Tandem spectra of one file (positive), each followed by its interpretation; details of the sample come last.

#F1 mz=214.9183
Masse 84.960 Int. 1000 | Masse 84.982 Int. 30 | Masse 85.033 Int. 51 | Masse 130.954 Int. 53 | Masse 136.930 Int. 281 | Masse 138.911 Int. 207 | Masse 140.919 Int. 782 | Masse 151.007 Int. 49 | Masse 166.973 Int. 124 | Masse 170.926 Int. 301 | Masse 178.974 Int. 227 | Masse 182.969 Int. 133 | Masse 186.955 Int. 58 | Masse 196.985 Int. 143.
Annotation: Reads as inorganic or metal-containing ion. Retention 316 s.

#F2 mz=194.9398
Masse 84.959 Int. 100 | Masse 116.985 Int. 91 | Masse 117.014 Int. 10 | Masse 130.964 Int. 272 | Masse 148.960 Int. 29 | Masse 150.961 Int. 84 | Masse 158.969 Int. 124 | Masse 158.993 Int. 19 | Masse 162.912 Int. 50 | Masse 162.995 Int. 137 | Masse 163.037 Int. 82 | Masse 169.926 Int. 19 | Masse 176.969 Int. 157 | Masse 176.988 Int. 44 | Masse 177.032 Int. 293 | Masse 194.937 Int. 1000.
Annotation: Reads as inorganic or metal-containing ion. Retention 318 s.

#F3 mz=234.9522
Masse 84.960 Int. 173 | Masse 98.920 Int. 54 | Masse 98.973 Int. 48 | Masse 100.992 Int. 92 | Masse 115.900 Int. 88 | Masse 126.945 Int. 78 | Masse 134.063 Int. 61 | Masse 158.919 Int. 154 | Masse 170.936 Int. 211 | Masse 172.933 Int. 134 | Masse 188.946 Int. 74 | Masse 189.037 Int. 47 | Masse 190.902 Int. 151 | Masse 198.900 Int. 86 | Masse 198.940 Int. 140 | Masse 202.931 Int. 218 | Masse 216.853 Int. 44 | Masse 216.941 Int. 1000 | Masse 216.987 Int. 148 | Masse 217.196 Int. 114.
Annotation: Mass differences fit H2O to 216.941, CH2O2 + H2O to 170.936. Formula: undetermined. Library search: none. Retention 320 s.

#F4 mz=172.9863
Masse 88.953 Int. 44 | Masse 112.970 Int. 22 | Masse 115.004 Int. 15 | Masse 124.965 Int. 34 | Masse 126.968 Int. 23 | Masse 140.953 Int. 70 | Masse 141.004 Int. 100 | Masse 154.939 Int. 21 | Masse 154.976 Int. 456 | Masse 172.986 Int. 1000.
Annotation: Reads as inorganic or metal-containing ion. Retention 313 s.

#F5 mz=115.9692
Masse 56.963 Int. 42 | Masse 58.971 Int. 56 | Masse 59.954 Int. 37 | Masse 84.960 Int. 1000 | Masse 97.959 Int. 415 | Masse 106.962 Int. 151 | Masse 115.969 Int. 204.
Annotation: Reads as inorganic or metal-containing ion. Retention 321 s.

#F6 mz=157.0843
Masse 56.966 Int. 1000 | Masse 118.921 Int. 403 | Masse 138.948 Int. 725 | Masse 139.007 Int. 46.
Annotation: Best ion formula, uncertain: C6H14NaO3+. Another ion of the same compound would help confirm this. Some main peaks are unassigned, so the spectrum may be mixed. Retention 315 s.

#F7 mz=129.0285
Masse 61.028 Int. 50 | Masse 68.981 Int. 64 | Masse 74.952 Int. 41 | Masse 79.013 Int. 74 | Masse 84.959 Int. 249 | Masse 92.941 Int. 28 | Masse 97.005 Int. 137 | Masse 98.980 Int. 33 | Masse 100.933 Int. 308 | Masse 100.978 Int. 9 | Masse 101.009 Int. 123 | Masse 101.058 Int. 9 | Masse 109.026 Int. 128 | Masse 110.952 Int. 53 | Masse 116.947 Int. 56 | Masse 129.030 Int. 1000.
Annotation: Reads as inorganic or metal-containing ion. Retention 313 s.

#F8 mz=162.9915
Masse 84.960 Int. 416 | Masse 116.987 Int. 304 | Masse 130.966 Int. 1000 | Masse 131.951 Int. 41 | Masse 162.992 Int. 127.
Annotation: Reads as inorganic or metal-containing ion. Retention 304 s.

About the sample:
Mass spectrometer: 6545 Q-TOF LC/MS
Run type: blank
Title: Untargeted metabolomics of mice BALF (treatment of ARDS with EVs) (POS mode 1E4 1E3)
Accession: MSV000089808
